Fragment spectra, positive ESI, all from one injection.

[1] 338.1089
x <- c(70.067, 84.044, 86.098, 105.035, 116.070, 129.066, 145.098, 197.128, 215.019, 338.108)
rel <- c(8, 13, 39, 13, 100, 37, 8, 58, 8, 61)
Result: Small ions: 116.070 C5H10NO2+, 86.098 C5H12N+. RT 185 s.

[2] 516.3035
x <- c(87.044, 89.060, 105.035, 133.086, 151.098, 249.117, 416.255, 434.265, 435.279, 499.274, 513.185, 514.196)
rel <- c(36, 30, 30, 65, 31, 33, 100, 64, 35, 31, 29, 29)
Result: Tentative composition C22H46NO12+. This scan alone may not settle the call. RT 186 s.
Fragment ions: 87.044 C4H7O2+; 89.060 C4H9O2+; 105.035 C7H5O+; 133.086 C6H13O3+; 151.098 C6H15O4+; 416.255 C17H38NO10+; 499.274 C22H43O12+ (NH3 lost)

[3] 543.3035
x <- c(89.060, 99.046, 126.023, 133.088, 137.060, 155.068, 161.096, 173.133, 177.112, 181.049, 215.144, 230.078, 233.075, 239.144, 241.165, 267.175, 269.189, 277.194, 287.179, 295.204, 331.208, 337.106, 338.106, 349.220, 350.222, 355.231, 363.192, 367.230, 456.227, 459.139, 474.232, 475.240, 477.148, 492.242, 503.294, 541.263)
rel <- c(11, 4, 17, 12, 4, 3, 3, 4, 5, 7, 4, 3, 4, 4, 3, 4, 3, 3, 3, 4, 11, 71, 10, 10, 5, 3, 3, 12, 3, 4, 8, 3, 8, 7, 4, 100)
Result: Ion formula C24H47O13+; adduct and structure open. This scan alone may not settle the call. Some main peaks are unassigned, so the spectrum may be mixed. RT 192 s.

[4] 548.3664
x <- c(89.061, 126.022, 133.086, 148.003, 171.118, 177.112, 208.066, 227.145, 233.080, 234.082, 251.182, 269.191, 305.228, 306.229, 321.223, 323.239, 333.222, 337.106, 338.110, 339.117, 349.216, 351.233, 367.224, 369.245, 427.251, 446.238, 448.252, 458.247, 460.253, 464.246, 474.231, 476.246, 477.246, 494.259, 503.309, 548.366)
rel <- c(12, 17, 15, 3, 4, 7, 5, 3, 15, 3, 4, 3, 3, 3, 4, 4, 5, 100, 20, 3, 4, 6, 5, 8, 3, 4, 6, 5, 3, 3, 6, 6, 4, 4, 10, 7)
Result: Tentative composition C24H54NO12+. This scan alone may not settle the call. Some main peaks are unassigned, so the spectrum may be mixed. RT 194 s.

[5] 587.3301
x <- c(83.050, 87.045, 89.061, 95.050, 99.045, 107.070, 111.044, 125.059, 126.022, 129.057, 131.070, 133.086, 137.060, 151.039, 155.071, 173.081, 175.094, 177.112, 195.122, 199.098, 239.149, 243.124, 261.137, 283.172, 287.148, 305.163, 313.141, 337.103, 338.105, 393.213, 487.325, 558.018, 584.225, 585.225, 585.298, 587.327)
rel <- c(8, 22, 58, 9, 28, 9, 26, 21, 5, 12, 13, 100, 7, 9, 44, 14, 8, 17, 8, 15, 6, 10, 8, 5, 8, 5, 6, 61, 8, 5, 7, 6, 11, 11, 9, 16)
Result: Tentative composition C26H51O14+. RT 197 s.
Fragment ions: 83.050 C5H7O+; 87.045 C4H7O2+; 89.061 C4H9O2+; 95.050 C6H7O+; 99.045 C5H7O2+; 107.070 C4H11O3+; 111.044 C6H7O2+; 125.059 C7H9O2+; 131.070 C6H11O3+; 133.086 C6H13O3+; 137.060 C8H9O2+; 151.039 C8H7O3+; 155.071 C8H11O3+; 173.081 C8H13O4+; 177.112 C8H17O4+; 195.122 C8H19O5+; 199.098 C10H15O4+; 239.149 C10H23O6+; 243.124 C12H19O5+; 261.137 C12H21O6+; 283.172 C19H23O2+; 287.148 C14H23O6+; 305.163 C14H25O7+; 313.141 C19H21O4+; 393.213 C18H33O9+; 587.327 C26H51O14+ precursor

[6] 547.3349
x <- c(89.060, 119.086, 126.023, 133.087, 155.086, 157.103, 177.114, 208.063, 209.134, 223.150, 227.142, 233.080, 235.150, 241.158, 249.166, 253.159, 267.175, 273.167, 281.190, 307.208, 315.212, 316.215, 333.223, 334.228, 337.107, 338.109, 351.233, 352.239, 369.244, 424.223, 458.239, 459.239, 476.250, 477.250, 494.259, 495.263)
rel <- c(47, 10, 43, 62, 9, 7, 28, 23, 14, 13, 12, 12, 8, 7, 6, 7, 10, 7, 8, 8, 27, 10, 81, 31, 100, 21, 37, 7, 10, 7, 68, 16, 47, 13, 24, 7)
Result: Ion formula C24H51O13+; adduct and structure open. This scan alone may not settle the call. Some main peaks are unassigned, so the spectrum may be mixed. RT 200 s.

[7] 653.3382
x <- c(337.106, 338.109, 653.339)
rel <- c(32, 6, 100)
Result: Tentative composition C28H54NaO15+. Another ion of the same compound would help confirm this. RT 201 s.

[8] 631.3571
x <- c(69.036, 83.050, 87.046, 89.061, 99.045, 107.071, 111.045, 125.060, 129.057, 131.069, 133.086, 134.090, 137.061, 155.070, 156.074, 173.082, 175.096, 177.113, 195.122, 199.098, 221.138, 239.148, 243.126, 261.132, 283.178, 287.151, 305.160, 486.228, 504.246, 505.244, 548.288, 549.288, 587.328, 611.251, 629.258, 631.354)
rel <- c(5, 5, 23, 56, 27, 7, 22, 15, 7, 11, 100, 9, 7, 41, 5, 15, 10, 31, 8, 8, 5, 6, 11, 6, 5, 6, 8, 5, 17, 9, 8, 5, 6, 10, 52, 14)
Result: Likely formula C28H54O15 ([M+H]+, ion C28H55O15+). RT 202 s.
Candidates for C28H54O15 [M+H]+, with the chance of each: OCCOCCOCCOCCOCCOCCOC1COC2C(OCCOCCOCCOCCOCCO)COC12 (in silico), p=5%; O=C(O)CCCCC(=O)OCCOCCOCCOCCOCCOCCOCCOCCOCCOCCOCCO, p=4%; O=C(CCCCC(=O)OCCOCCOCCOCCOCCOCCO)OCCOCCOCCOCCOCCO (in silico), p=3%; something else, p=88%
Fragment ions: 83.050 C5H7O+; 87.046 C4H7O2+; 89.061 C4H9O2+; 99.045 C5H7O2+; 107.071 C4H11O3+; 111.045 C6H7O2+; 125.060 C7H9O2+; 131.069 C6H11O3+; 133.086 C6H13O3+; 137.061 C8H9O2+; 155.070 C8H11O3+; 173.082 C8H13O4+; 175.096 C8H15O4+; 177.113 C8H17O4+; 195.122 C8H19O5+; 199.098 C10H15O4+; 221.138 C10H21O5+; 239.148 C10H23O6+; 243.126 C12H19O5+; 261.132 C12H21O6+; 283.178 C12H27O7+; 287.151 C14H23O6+; 305.160 C14H25O7+; 549.288 C26H45O12+ (C2H10O3 lost); 587.328 C26H51O14+ (C2H4O lost); 631.354 C28H55O15+ precursor

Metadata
Organism: Homo sapiens
Acquired on: maXis
Preparation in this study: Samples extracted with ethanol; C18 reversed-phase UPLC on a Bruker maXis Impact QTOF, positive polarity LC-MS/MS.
Method: C18 RP-UPLC maXis Impact positive mode
Clinical group: healthy late preterm infant
Material: feces
Accession: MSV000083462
